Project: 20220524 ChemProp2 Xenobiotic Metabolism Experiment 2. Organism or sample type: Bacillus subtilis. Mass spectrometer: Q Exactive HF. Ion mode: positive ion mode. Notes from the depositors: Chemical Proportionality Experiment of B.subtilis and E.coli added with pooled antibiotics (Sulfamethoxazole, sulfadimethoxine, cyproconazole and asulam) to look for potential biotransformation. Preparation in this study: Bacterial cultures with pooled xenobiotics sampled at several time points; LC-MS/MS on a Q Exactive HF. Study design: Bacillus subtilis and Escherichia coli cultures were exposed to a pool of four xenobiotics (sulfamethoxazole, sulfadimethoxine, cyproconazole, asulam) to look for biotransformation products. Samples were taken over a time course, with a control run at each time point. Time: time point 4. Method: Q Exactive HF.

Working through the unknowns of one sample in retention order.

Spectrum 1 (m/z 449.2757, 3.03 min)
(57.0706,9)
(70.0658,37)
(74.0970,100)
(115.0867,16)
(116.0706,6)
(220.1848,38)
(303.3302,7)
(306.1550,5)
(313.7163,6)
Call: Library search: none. Formula: undetermined. Low-mass fragments fit 116.0706 C5H10NO2+, 115.0867 C5H11N2O+, 74.0970 C4H12N+.

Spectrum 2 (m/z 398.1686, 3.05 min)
(137.0685,32) (C5H10N2NaO+)
(222.0327,8)
(222.0590,5)
(238.7894,3)
(256.0943,11) (C13H15NNaO3+)
(355.1228,3)
(398.1683,100) (C19H25N3NaO5+ precursor)
Call: Tentative composition C19H25N3NaO5+. Confidence 0.79.

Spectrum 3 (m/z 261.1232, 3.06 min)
(58.9012,5)
(69.0704,7) (C5H9+)
(70.0658,82) (C4H8N+)
(86.0970,37) (C5H12N+)
(98.0604,34) (C5H8NO+)
(107.0493,27) (C7H7O+)
(114.0905,9)
(119.0483,7) (C8H7O+)
(120.0808,57) (C8H10N+)
(136.0757,100) (C8H10NO+)
(140.0700,15) (C7H10NO2+)
(148.1104,7)
(155.0812,19) (C7H11N2O2+)
(188.1436,10)
(216.1378,8)
(224.8382,10)
(233.1272,7)
Call: [M+H]+ of C14H16N2O3; probably cyclo(tyrosyl-prolyl), O=C1NC(Cc2ccc(O)cc2)C(=O)N2CCCC12 or a near isomer. Class: Carboxylic acids and derivatives. Confidence 0.89.
Possible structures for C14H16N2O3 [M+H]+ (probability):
  cyclo(tyrosyl-prolyl), O=C1NC(Cc2ccc(O)cc2)C(=O)N2CCCC12 0.89
  O=C1NC2CCCN(C2=O)C1Cc1ccc(O)cc1 0.06
  something else 0.05

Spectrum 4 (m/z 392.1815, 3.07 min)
(76.9963,4)
(113.0712,100) (C5H9N2O+)
(114.0552,10) (C5H8NO2+)
(136.0757,67) (C8H10NO+)
(224.8307,11)
(234.1124,5) (C13H16NO3+)
(303.3255,6)
Call: Tentative composition C19H26N3O6+. Confidence 0.62.

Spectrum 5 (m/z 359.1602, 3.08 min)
(70.0657,100) (C4H8N+)
(136.0758,13) (C8H10NO+)
Call: Tentative composition C19H23N2O5+. Confidence 0.65.

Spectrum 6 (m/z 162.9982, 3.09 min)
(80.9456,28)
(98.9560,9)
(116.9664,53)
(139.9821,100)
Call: Reads as inorganic or metal-containing ion. Confidence 0.80.

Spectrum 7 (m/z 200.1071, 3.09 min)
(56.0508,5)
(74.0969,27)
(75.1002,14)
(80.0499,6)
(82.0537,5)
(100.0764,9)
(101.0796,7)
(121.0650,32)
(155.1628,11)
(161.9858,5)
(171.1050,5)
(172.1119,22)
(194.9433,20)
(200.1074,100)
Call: Tentative composition C13H14NO+.

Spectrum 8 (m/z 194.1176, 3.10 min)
(58.0658,25) (C3H8N+)
(82.9339,7)
(118.9544,6)
(122.0965,11) (C8H12N+)
(135.0440,89) (C8H7O2+)
(141.9706,29)
(142.9787,9)
(147.9567,7)
(148.1120,35) (C10H14N+)
(149.0597,5) (C9H9O2+)
(156.9576,7)
(170.9725,28)
(176.1073,24) (C11H14NO+)
(194.1175,100) (C11H16NO2+ precursor)
Call: Likely formula C11H15NO2 ([M+H]+, ion C11H16NO2+). This scan alone may not settle the call. Confidence 0.91.
Possible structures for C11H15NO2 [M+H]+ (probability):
  2-phenyl-2-(propylamino)acetic acid, CCCNC(C(=O)O)c1ccccc1 0.10
  something else 0.90

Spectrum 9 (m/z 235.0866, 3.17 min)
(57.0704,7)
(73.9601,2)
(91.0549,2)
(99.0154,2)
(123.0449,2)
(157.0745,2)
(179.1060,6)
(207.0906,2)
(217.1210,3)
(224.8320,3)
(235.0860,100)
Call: Tentative composition C15H11N2O+. This scan alone may not settle the call.

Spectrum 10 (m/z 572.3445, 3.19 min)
(70.0657,100) (C4H8N+)
(72.0812,12) (C4H10N+)
(98.0605,10) (C5H8NO+)
(120.0809,13) (C8H10N+)
(126.0547,10) (C6H8NO2+)
(169.1335,21) (C9H17N2O+)
(197.1287,14) (C10H17N2O2+)
(217.1326,20) (C11H15N5+•)
(219.2721,15)
(245.1287,10) (C14H17N2O2+)
(279.1694,6)
(376.2234,10) (C20H30N3O4+)
(473.2755,22) (C25H37N4O5+)
Call: Tentatively CC(C)CC(NC(=O)C(Cc1ccccc1)NC(=O)C1CCCN1C(=O)C1CCCN1C(=O)C(N)C(C)C)C(=O)O or a related isomer (C30H45N5O6, [M+H]+). Class: Polypeptides. Confidence 0.61.
Possible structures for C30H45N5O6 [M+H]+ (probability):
  CC(C)CC(NC(=O)C(Cc1ccccc1)NC(=O)C1CCCN1C(=O)C1CCCN1C(=O)C(N)C(C)C)C(=O)O 0.61
  something else 0.39

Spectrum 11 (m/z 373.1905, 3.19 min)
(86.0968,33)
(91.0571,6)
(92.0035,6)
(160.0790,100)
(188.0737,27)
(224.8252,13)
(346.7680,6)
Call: Tentative composition C24H25N2O2+. Another ion of the same compound would help confirm this. Some main peaks are unassigned, so the spectrum may be mixed.

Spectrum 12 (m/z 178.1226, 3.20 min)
(58.0657,6) (C3H8N+)
(88.0221,25)
(105.0702,100) (C8H9+ (piece *CCc1ccccc1))
(119.0491,7) (C8H7O+)
(122.0967,29) (C8H12N+ (piece *NCCc1ccccc1))
(178.1228,12) (C11H16NO+ precursor)
Call: [M+H]+ of C11H15NO, probably N-Phenethylpropionamide, CCC(=O)NCCc1ccccc1. Class: Benzene and substituted derivatives. Confidence 0.76.
Possible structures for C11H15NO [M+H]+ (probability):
  N-Phenethylpropionamide, CCC(=O)NCCc1ccccc1 0.76
  something else 0.24

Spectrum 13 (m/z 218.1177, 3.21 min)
(84.0815,6) (C5H10N+)
(91.0547,16) (C7H7+)
(100.0759,17) (C5H10NO+)
(112.0759,21) (C6H10NO+)
(119.0494,5) (C8H7O+)
(124.0757,8) (C7H10NO+)
(130.0653,16) (C9H8N+)
(148.0760,9) (C9H10NO+)
(156.0729,5)
(172.1115,17) (C12H14N+)
(174.0911,7) (C11H12NO+)
(190.1209,5)
(194.9429,26)
(200.1067,23) (C13H14NO+)
(212.9516,5)
(218.1176,100) (C13H16NO2+ precursor)
Call: Likely formula C13H15NO2 ([M+H]+, ion C13H16NO2+). Confidence 0.91.
Possible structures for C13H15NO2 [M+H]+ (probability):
  1-phenacylpiperidin-2-one, O=C(CN1CCCCC1=O)c1ccccc1 0.49
  O=C1CCCCN1C=Cc1ccccc1O (in silico) 0.04
  something else 0.47

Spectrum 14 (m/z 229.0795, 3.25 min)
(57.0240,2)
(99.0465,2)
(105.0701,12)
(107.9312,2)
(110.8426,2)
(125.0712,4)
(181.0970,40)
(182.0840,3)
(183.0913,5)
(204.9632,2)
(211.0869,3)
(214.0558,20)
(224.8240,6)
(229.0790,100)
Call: Tentative composition C13H13N2S+. The call may need more than this one scan.

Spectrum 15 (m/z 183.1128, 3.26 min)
(69.0703,5) (C5H9+)
(70.0656,4) (C4H8N+)
(72.0450,13) (C3H6NO+)
(72.9377,8)
(74.0970,35) (C4H12N+)
(84.0813,7) (C5H10N+)
(86.0969,13) (C5H12N+)
(90.9481,5)
(91.0547,22) (C7H7+)
(98.9846,6)
(99.0557,5) (C4H7N2O+)
(102.9485,4)
(113.0710,8) (C5H9N2O+)
(113.9636,25)
(114.0917,15) (C6H12NO+)
(123.0430,4)
(127.1225,20) (C7H15N2+)
(131.9740,20)
(138.0835,8)
(140.0580,8) (C6H8N2O2+•)
(141.0663,5) (C6H9N2O2+)
(146.0809,4)
(155.1179,38) (C8H15N2O+)
(155.9746,13)
(159.9688,6)
(160.0786,4)
(177.9568,11)
(183.1127,100) (C9H15N2O2+ precursor)
Call: Tentative composition C9H15N2O2+. The call may need more than this one scan. Confidence 0.82.
Possible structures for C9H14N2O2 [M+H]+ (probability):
  Cyclo(dehydroala-Leu), C=C1NC(=O)C(CC(C)C)NC1=O 0.16
  Cyclo-(dehydroAla-Ile), C=C1NC(=O)C(C(C)CC)NC1=O 0.03
  something else 0.81

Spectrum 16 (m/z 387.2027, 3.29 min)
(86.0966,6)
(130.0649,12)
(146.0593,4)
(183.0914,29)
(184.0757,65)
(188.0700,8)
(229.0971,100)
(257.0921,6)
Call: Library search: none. Ranked ion formulas (unconfirmed): C20H27N4O4+, score 0.85. If right, neutral C20H26N4O4, [M+H]+. Under C20H27N4O4+: main product ions: 257.0921 C14H13N2O3+, 229.0971 C13H13N2O2+, 188.0700 C11H10NO2+, 184.0757 C12H10NO+, 183.0914 C12H11N2+, 146.0593 C9H8NO+, 130.0649 C9H8N+, 86.0966 C5H12N+.

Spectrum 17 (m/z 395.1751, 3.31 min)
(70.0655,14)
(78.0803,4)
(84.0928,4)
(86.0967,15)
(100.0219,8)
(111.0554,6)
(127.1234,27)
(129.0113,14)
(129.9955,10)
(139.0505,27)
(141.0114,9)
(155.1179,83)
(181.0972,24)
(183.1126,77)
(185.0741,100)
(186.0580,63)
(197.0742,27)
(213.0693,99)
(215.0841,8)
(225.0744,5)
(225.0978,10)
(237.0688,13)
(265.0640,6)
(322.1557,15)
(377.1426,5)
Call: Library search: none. Formula: undetermined. Low-mass fragments fit 155.1179 C8H15N2O+, 139.0505 C6H7N2O2+, 127.1234 C7H15N2+, 111.0554 C5H7N2O+, 86.0967 C5H12N+, 70.0655 C4H8N+. Possible markers: 86.0967 (leucine or isoleucine immonium).

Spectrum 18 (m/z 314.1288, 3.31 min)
(156.0784,5)
(181.0767,15) (C12H9N2+)
(182.0839,100) (C12H10N2+•)
(224.8337,12)
(314.1284,60) (C20H16N3O+ precursor)
Call: Tentative composition C20H16N3O+. Confidence 0.59.
Possible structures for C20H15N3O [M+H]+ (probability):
  3-(9H-pyrido[3,4-b]indol-1-ylmethyl)-1,3-dihydroindol-2-one, O=C1Nc2ccccc2C1Cc1nccc2c1[nH]c1ccccc12 0.27
  C#CCn1cc(C=NOCc2ccccc2C#N)c2ccccc21 0.04
  N-[3-(1H-benzimidazol-2-yl)phenyl]benzamide, O=C(Nc1cccc(-c2nc3ccccc3[nH]2)c1)c1ccccc1 0.04
  something else 0.65

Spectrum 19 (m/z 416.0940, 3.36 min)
(61.0113,100) (C2H5S+)
(69.0340,8) (C4H5O+)
(75.0268,34) (C3H7S+)
(91.0216,4) (C3H7OS+)
(93.0576,4)
(97.0288,30) (C5H5O2+)
(99.0556,5) (C4H7N2O+)
(103.0215,12) (C4H7OS+)
(106.0655,14) (C7H8N+)
(108.0445,6) (C6H6NO+)
(122.0604,10) (C7H8NO+)
(127.0214,15) (C6H7OS+)
(135.0678,7)
(145.0317,33) (C6H9O2S+)
(156.0116,7) (C6H6NO2S+)
(163.0422,28) (C6H11O3S+)
(164.0705,29) (C9H10NO2+)
(171.0673,7)
(172.0757,10) (C11H10NO+)
(176.0708,8) (C10H10NO2+)
(195.0519,11) (C7H15O2S2+)
(203.0575,7)
(254.0580,4)
(270.0787,7)
(318.0457,6)
(332.0695,15) (C15H14N3O4S+)
Call: Likely formula C16H21N3O6S2 ([M+H]+, ion C16H22N3O6S2+). Confidence 0.86.
Possible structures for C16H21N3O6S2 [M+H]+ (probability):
  CSCC1OC(Nc2ccc(S(=O)(=O)Nc3cc(C)on3)cc2)C(O)C1O (in silico) 0.17
  something else 0.83
